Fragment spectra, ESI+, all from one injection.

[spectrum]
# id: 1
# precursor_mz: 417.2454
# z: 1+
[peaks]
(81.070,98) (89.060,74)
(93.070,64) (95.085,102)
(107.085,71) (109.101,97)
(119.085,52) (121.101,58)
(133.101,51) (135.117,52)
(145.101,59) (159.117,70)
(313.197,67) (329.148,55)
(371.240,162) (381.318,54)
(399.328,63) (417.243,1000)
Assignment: Mass differences fit CH2O2 to 371.240. By mass alone: 159.117 C12H15+, 145.101 C11H13+, 135.117 C10H15+, 121.101 C9H13+, 119.085 C9H11+, 109.101 C8H13+, 107.085 C8H11+, 95.085 C7H11+, 93.070 C7H9+, 89.060 C4H9O2+, 81.070 C6H9+. Commonly read as 89.060 (polyethylene glycol unit), though other structures fit. Retention time: 268 s.

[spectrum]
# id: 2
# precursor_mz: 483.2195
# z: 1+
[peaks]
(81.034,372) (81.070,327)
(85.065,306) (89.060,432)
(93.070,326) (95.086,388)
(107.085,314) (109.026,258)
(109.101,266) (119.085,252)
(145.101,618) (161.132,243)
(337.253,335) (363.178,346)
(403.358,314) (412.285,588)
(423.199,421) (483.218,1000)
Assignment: Mass differences fit C2H4O2 to 423.199. By mass alone: 161.132 C12H17+, 145.101 C11H13+, 119.085 C9H11+, 109.101 C8H13+, 107.085 C8H11+, 95.086 C7H11+, 93.070 C7H9+, 89.060 C4H9O2+, 85.065 C5H9O+, 81.070 C6H9+, 81.034 C5H5O+. Commonly read as 89.060 (polyethylene glycol unit), though other structures fit. Retention time: 268 s.

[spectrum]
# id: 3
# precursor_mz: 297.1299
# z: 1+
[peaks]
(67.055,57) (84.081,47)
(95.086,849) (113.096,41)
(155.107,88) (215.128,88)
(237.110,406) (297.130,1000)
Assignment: Likely formula C13H22O6 ([M+Na]+, ion C13H22NaO6+). Estimated probability 0.87. Retention time: 268 s.
Ranked candidates for C13H22O6 [M+Na]+: (3,5-diacetyloxy-2,4-dimethylpentyl) acetate, CC(=O)OCC(C)C(OC(C)=O)C(C)COC(C)=O: 0.05; 2,2-bis(acetyloxymethyl)pentyl acetate, CCCC(COC(C)=O)(COC(C)=O)COC(C)=O: 0.05; 4,7-diacetyloxyheptyl acetate, CC(=O)OCCCC(CCCOC(C)=O)OC(C)=O: 0.04; other: 0.86
Peak formulas, by exact mass: m/z 67.055 C5H7+; m/z 95.086 C7H11+; m/z 113.096 C7H13O+; m/z 155.107 C9H15O2+; m/z 215.128 C11H19O4+ (loss of C2H3NaO2); m/z 237.110 C11H18NaO4+ (loss of C2H4O2); m/z 297.130 C13H22NaO6+ precursor

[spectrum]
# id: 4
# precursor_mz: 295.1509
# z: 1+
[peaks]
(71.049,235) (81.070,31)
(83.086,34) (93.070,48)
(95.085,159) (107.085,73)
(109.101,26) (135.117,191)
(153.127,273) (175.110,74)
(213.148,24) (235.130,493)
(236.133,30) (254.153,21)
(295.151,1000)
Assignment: Likely formula C14H24O5 ([M+Na]+, ion C14H24NaO5+). A better scan would help confirm this. Estimated probability 0.83. Retention time: 270 s.
Peak formulas, by exact mass: m/z 71.049 C4H7O+; m/z 81.070 C6H9+; m/z 83.086 C6H11+; m/z 93.070 C7H9+; m/z 95.085 C7H11+; m/z 107.085 C8H11+; m/z 109.101 C8H13+; m/z 135.117 C10H15+; m/z 153.127 C10H17O+; m/z 175.110 C10H16NaO+; m/z 213.148 C12H21O3+ (loss of C2H3NaO2); m/z 235.130 C12H20NaO3+ (loss of C2H4O2); m/z 295.151 C14H24NaO5+ precursor

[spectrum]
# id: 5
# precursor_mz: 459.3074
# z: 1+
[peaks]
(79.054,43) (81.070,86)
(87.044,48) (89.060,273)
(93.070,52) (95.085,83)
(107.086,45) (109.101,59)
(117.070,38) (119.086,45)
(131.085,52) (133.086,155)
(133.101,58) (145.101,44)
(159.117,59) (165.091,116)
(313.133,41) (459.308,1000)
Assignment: By mass alone: 159.117 C12H15+, 145.101 C11H13+, 131.085 C10H11+, 119.086 C9H11+, 117.070 C9H9+, 109.101 C8H13+, 107.086 C8H11+, 95.085 C7H11+, 93.070 C7H9+, 89.060 C4H9O2+, 87.044 C4H7O2+, 81.070 C6H9+, 79.054 C6H7+. Commonly read as 89.060 (polyethylene glycol unit), though other structures fit. Retention time: 271 s.

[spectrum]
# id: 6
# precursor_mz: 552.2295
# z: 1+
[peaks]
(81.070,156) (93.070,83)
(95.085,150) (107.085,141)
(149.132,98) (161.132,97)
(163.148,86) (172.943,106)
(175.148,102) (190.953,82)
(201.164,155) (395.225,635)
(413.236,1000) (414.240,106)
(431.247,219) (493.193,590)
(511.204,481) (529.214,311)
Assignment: By mass alone: 163.148 C12H19+, 161.132 C12H17+, 149.132 C11H17+, 107.085 C8H11+, 95.085 C7H11+, 93.070 C7H9+, 81.070 C6H9+. Retention time: 271 s.

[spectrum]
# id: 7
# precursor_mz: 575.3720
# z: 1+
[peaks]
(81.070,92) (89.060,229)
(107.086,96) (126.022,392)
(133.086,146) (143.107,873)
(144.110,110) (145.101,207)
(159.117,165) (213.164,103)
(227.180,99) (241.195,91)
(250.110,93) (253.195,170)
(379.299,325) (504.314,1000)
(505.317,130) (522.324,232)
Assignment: Tentatively CC(CCCC(C)C1CCC2C3C(O)CC4CC(O)CCC4(C)C3CC(O)C12C)C(=O)NCCS(=O)(=O)O or a related isomer (C29H51NO7S, [M+NH4]+). Class: Steroids and steroid derivatives. Estimated probability 0.52. Retention time: 272 s.
Ranked candidates for C29H51NO7S [M+NH4]+: CC(CCCC(C)C1CCC2C3C(O)CC4CC(O)CCC4(C)C3CC(O)C12C)C(=O)NCCS(=O)(=O)O: 0.22; CC(CCCC(C)C1CCC2C3C(O)CC4CC(O)CC(O)C4(C)C3CCC12C)C(=O)NCCS(=O)(=O)O: 0.04; other: 0.74
Peak formulas, by exact mass: m/z 81.070 C6H9+; m/z 107.086 C8H11+; m/z 126.022 C2H8NO3S+; m/z 143.107 C8H15O2+; m/z 145.101 C11H13+; m/z 159.117 C12H15+; m/z 213.164 C16H21+; m/z 227.180 C17H23+; m/z 241.195 C18H25+; m/z 253.195 C19H25+; m/z 504.314 C29H46NO4S+ (loss of H9NO3); m/z 522.324 C29H48NO5S+ (loss of 2 H2O + NH3)

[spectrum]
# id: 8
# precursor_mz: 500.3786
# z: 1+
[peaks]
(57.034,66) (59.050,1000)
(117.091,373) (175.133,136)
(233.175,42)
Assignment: [M+NH4]+ of C24H50O9, probably PPG (8), CC(O)COC(C)COC(C)COC(C)COC(C)COC(C)COC(C)COC(C)CO. Class: Organooxygen compounds. Estimated probability 0.72. Retention time: 272 s.
Ranked candidates for C24H50O9 [M+NH4]+: PPG (8), CC(O)COC(C)COC(C)COC(C)COC(C)COC(C)COC(C)COC(C)CO: 0.72; CC(O)COC(C)COC(C)COC(C)COCC(C)OCC(C)OCC(C)OCC(C)O: 0.06; other: 0.22
Peak formulas, by exact mass: m/z 57.034 C3H5O+; m/z 59.050 C3H7O+; m/z 117.091 C6H13O2+; m/z 175.133 C9H19O3+; m/z 233.175 C12H25O4+

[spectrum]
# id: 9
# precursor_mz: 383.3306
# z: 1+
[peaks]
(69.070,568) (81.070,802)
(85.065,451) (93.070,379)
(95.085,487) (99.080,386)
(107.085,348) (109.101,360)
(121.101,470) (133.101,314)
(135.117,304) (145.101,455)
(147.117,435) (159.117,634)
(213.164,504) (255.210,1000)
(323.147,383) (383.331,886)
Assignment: By mass alone: 159.117 C12H15+, 147.117 C11H15+, 145.101 C11H13+, 135.117 C10H15+, 121.101 C9H13+, 109.101 C8H13+, 107.085 C8H11+, 99.080 C6H11O+, 95.085 C7H11+, 93.070 C7H9+, 85.065 C5H9O+, 81.070 C6H9+, 69.070 C5H9+. Retention time: 273 s.

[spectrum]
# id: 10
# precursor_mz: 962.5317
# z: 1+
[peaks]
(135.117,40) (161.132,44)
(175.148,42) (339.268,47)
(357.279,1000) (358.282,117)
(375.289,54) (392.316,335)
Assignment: Tentatively CC(CCC(=O)O)C1CCC2C3CCC4CC(OS(=O)(=O)O)CCC4(C)C3CC(O)C12C or a related isomer (C24H40O7S, [2M+NH4]+). This ion alone may not settle the call. Estimated probability 0.60. Retention time: 273 s.
Peak formulas, by exact mass: m/z 135.117 C10H15+; m/z 161.132 C12H17+; m/z 175.148 C13H19+; m/z 339.268 C24H35O+; m/z 357.279 C24H37O2+; m/z 375.289 C24H39O3+; m/z 392.316 C24H42NO3+

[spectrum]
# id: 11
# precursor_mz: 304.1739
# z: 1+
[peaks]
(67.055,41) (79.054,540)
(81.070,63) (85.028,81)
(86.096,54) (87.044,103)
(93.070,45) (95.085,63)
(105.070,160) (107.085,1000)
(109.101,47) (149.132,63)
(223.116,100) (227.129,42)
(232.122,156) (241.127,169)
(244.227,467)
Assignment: Likely formula C14H22O6 ([M+NH4]+, ion C14H26NO6+). Estimated probability 0.82. Retention time: 274 s.
Peak formulas, by exact mass: m/z 67.055 C5H7+; m/z 79.054 C6H7+; m/z 81.070 C6H9+; m/z 85.028 C4H5O2+; m/z 87.044 C4H7O2+; m/z 93.070 C7H9+; m/z 95.085 C7H11+; m/z 105.070 C8H9+; m/z 107.085 C8H11+; m/z 109.101 C8H13+; m/z 149.132 C11H17+; m/z 227.129 C12H19O4+ (loss of C2H7NO2)

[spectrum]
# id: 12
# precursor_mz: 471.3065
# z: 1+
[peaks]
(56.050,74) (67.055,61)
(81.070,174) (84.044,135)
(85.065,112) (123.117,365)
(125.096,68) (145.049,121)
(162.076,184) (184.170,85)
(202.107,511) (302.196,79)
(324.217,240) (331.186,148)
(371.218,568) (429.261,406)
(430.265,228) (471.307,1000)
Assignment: Tentative composition C24H43N2O7+. A better scan would help confirm this. Estimated probability 0.75. Retention time: 276 s.
Peak formulas, by exact mass: m/z 56.050 C3H6N+; m/z 67.055 C5H7+; m/z 81.070 C6H9+; m/z 84.044 C4H6NO+; m/z 85.065 C5H9O+; m/z 123.117 C9H15+; m/z 125.096 C8H13O+; m/z 145.049 C6H9O4+; m/z 162.076 C6H12NO4+; m/z 184.170 C11H22NO+; m/z 202.107 C9H16NO4+; m/z 302.196 C15H28NO5+; m/z 324.217 C18H30NO4+; m/z 331.186 C15H27N2O6+; m/z 371.218 C18H31N2O6+; m/z 429.261 C21H37N2O7+ (loss of C3H6); m/z 471.307 C24H43N2O7+ precursor

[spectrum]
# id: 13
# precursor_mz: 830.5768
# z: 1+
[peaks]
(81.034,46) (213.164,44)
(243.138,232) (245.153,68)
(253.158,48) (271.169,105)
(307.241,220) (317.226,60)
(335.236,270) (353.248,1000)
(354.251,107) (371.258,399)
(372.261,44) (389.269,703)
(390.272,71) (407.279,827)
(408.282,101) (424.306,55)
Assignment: Tentatively CC(CCC(=O)O)C1CCC2C3C(O)C(=O)C4CC(O)CCC4(C)C3CCC12C or a related isomer (C24H38O5, [2M+NH4]+). Class: Steroids and steroid derivatives. This ion alone may not settle the call. Estimated probability 0.51. Retention time: 277 s.
Peak formulas, by exact mass: m/z 81.034 C5H5O+; m/z 213.164 C16H21+; m/z 243.138 C16H19O2+; m/z 245.153 C16H21O2+; m/z 253.158 C18H21O+; m/z 271.169 C18H23O2+; m/z 307.241 C23H31+; m/z 317.226 C24H29+; m/z 335.236 C24H31O+; m/z 353.248 C24H33O2+; m/z 371.258 C24H35O3+; m/z 389.269 C24H37O4+; m/z 407.279 C24H39O5+; m/z 424.306 C24H42NO5+

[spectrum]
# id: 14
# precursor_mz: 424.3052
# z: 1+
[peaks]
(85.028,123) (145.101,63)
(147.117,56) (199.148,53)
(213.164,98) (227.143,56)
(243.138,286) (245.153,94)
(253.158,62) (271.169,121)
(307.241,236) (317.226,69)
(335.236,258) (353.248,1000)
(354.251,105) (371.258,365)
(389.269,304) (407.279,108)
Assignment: [M+NH4]+ of C24H38O5; best candidate, uncertain: 3-alpha-7-beta-12-keto, CC(CCC(=O)O)C1CCC2C3C(O)CC4CC(O)CCC4(C)C3CC(=O)C12C. Class: Steroids and steroid derivatives. Estimated probability 0.56. Retention time: 277 s.
Ranked candidates for C24H38O5 [M+NH4]+: 3-alpha-7-beta-12-keto, CC(CCC(=O)O)C1CCC2C3C(O)CC4CC(O)CCC4(C)C3CC(=O)C12C: 0.56; other: 0.44
Peak formulas, by exact mass: m/z 85.028 C4H5O2+; m/z 145.101 C11H13+; m/z 147.117 C11H15+; m/z 199.148 C15H19+; m/z 213.164 C16H21+; m/z 227.143 C16H19O+; m/z 307.241 C23H31+; m/z 335.236 C24H31O+ (loss of H11NO4); m/z 353.248 C24H33O2+ (loss of H9NO3); m/z 371.258 C24H35O3+ (loss of 2 H2O + NH3); m/z 389.269 C24H37O4+ (loss of H2O + NH3); m/z 407.279 C24H39O5+ (loss of NH3)

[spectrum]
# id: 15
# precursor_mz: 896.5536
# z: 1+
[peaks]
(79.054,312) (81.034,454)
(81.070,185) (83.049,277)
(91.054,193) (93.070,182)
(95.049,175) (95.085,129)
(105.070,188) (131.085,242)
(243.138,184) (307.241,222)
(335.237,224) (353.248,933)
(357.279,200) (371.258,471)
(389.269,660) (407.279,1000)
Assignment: By mass alone: 131.085 C10H11+, 105.070 C8H9+, 95.085 C7H11+, 95.049 C6H7O+, 93.070 C7H9+, 91.054 C7H7+, 83.049 C5H7O+, 81.070 C6H9+, 81.034 C5H5O+, 79.054 C6H7+. Commonly read as 91.054 (benzyl or tropylium), though other structures fit. Retention time: 278 s.

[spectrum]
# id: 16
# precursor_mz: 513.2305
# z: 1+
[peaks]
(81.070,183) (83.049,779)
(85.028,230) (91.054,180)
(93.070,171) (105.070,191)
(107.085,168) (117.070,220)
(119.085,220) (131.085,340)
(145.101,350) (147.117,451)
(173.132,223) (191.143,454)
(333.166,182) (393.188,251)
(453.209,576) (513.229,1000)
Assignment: Likely formula C23H38O11 ([M+Na]+, ion C23H38NaO11+). This ion alone may not settle the call. Estimated probability 0.84. Retention time: 278 s.
Peak formulas, by exact mass: m/z 81.070 C6H9+; m/z 83.049 C5H7O+; m/z 85.028 C4H5O2+; m/z 91.054 C7H7+; m/z 93.070 C7H9+; m/z 105.070 C8H9+; m/z 107.085 C8H11+; m/z 117.070 C9H9+; m/z 119.085 C9H11+; m/z 131.085 C10H11+; m/z 145.101 C11H13+; m/z 147.117 C11H15+; m/z 173.132 C13H17+; m/z 191.143 C13H19O+; m/z 333.166 C17H26NaO5+; m/z 393.188 C19H30NaO7+; m/z 453.209 C21H34NaO9+ (loss of C2H4O2); m/z 513.229 C23H38NaO11+ precursor

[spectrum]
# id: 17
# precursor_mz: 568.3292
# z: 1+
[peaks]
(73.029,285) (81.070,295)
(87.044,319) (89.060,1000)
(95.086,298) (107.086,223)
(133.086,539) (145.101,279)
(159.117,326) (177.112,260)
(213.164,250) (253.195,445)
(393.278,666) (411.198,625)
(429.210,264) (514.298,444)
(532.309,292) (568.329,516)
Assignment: Tentative composition C30H50NO7S+. A better scan would help confirm this. Estimated probability 0.88. Retention time: 279 s.
Peak formulas, by exact mass: m/z 73.029 C3H5O2+; m/z 81.070 C6H9+; m/z 87.044 C4H7O2+; m/z 95.086 C7H11+; m/z 107.086 C8H11+; m/z 145.101 C11H13+; m/z 159.117 C12H15+; m/z 213.164 C16H21+; m/z 253.195 C19H25+; m/z 393.278 C27H37O2+; m/z 514.298 C30H44NO4S+ (loss of 3 H2O); m/z 532.309 C30H46NO5S+ (loss of 2 H2O); m/z 568.329 C30H50NO7S+ precursor

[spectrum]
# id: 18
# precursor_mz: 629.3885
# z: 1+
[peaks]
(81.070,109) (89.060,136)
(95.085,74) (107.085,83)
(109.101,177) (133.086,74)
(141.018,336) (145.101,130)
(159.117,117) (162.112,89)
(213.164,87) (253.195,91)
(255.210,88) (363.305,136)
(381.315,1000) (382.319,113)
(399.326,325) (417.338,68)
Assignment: Likely formula C33H56O11 ([M+H]+, ion C33H57O11+). Class: Steroids and steroid derivatives. Estimated probability 0.99. Retention time: 280 s.
Peak formulas, by exact mass: m/z 81.070 C6H9+; m/z 89.060 C4H9O2+; m/z 95.085 C7H11+; m/z 107.085 C8H11+; m/z 109.101 C8H13+; m/z 141.018 C6H5O4+; m/z 145.101 C11H13+; m/z 159.117 C12H15+; m/z 213.164 C16H21+; m/z 253.195 C19H25+; m/z 255.210 C19H27+; m/z 399.326 C27H43O2+; m/z 417.338 C27H45O3+

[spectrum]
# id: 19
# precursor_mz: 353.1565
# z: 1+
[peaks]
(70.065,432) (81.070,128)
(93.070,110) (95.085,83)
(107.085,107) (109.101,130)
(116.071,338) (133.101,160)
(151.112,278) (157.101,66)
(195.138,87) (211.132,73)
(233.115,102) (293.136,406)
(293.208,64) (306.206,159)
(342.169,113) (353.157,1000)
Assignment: Mass differences fit C2H4O2 to 293.136. By mass alone: 157.101 C12H13+, 151.112 C10H15O+, 116.071 C5H10NO2+, 109.101 C8H13+, 107.085 C8H11+, 95.085 C7H11+, 93.070 C7H9+, 81.070 C6H9+, 70.065 C4H8N+. Commonly read as 70.065 (proline immonium), though other structures fit. Retention time: 280 s.

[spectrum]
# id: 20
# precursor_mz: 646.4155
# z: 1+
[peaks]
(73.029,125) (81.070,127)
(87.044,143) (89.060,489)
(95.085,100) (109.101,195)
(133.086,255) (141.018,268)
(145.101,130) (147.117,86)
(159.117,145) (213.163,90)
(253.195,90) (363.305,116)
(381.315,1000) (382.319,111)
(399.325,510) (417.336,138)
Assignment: Likely formula C33H56O11 ([M+NH4]+, ion C33H60NO11+). Class: Steroids and steroid derivatives. Estimated probability 0.94. Retention time: 281 s.
Peak formulas, by exact mass: m/z 73.029 C3H5O2+; m/z 81.070 C6H9+; m/z 87.044 C4H7O2+; m/z 89.060 C4H9O2+; m/z 95.085 C7H11+; m/z 109.101 C8H13+; m/z 141.018 C6H5O4+; m/z 145.101 C11H13+; m/z 147.117 C11H15+; m/z 159.117 C12H15+; m/z 213.163 C16H21+; m/z 253.195 C19H25+; m/z 417.336 C27H45O3+

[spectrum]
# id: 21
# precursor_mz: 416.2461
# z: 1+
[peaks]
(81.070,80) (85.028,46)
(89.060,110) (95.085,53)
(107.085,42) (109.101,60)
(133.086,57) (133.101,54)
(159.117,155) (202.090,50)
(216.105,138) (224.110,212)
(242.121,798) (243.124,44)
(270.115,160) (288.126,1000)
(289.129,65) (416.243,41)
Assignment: Tentative composition C21H38NO5S+. A better scan would help confirm this. Estimated probability 0.74. Retention time: 281 s.
Peak formulas, by exact mass: m/z 81.070 C6H9+; m/z 85.028 C4H5O2+; m/z 95.085 C7H11+; m/z 107.085 C8H11+; m/z 109.101 C8H13+; m/z 159.117 C12H15+; m/z 202.090 C9H16NO2S+; m/z 216.105 C10H18NO2S+; m/z 224.110 C12H18NOS+; m/z 242.121 C12H20NO2S+; m/z 270.115 C13H20NO3S+; m/z 288.126 C13H22NO4S+; m/z 416.243 C21H38NO5S+ precursor

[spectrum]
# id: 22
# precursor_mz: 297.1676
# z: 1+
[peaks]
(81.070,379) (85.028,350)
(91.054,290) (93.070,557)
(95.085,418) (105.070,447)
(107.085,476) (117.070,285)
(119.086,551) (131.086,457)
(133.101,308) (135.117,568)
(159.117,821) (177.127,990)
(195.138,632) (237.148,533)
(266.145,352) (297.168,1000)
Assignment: By mass alone: 159.117 C12H15+, 135.117 C10H15+, 131.086 C10H11+, 119.086 C9H11+, 117.070 C9H9+, 107.085 C8H11+, 105.070 C8H9+, 95.085 C7H11+, 93.070 C7H9+, 91.054 C7H7+, 85.028 C4H5O2+, 81.070 C6H9+. Commonly read as 91.054 (benzyl or tropylium), though other structures fit. Retention time: 281 s.

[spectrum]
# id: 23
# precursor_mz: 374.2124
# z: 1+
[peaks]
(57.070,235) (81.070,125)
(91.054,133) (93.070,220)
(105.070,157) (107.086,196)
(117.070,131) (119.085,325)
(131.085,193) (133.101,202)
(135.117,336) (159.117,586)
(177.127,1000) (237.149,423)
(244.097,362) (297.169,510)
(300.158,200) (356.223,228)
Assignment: By mass alone: 159.117 C12H15+, 135.117 C10H15+, 131.085 C10H11+, 119.085 C9H11+, 117.070 C9H9+, 107.086 C8H11+, 105.070 C8H9+, 93.070 C7H9+, 91.054 C7H7+, 81.070 C6H9+, 57.070 C4H9+. Retention time: 282 s.

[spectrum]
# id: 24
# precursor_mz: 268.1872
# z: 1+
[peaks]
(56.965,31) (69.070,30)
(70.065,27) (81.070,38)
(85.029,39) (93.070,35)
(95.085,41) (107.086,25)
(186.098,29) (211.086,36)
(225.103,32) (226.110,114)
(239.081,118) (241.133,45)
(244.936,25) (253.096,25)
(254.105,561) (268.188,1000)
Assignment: Tentative composition C13H27NNaO3+. This ion alone may not settle the call. Retention time: 282 s.

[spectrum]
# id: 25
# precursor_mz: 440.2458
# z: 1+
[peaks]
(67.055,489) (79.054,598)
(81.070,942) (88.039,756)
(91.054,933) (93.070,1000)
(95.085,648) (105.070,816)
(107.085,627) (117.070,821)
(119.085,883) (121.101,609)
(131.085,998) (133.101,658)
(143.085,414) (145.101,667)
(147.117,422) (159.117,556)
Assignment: Tentatively LTE4, CCCCCC=CCC=CC=CC=CC(SCC(N)C(=O)O)C(O)CCCC(=O)O or a related isomer (C23H37NO5S, [M+H]+). Estimated probability 0.59. Retention time: 282 s.
Peak formulas, by exact mass: m/z 67.055 C5H7+; m/z 79.054 C6H7+; m/z 81.070 C6H9+; m/z 88.039 C3H6NO2+; m/z 91.054 C7H7+; m/z 93.070 C7H9+; m/z 95.085 C7H11+; m/z 105.070 C8H9+; m/z 107.085 C8H11+; m/z 117.070 C9H9+; m/z 119.085 C9H11+; m/z 121.101 C9H13+; m/z 131.085 C10H11+; m/z 143.085 C11H11+; m/z 145.101 C11H13+; m/z 147.117 C11H15+; m/z 159.117 C12H15+

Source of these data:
Organism: Homo sapiens
Instrument: Q Exactive
Study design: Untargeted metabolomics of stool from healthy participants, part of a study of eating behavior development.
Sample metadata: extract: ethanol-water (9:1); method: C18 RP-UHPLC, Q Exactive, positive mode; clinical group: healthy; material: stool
Study: SEED Group - Eating behavior development in infants
MassIVE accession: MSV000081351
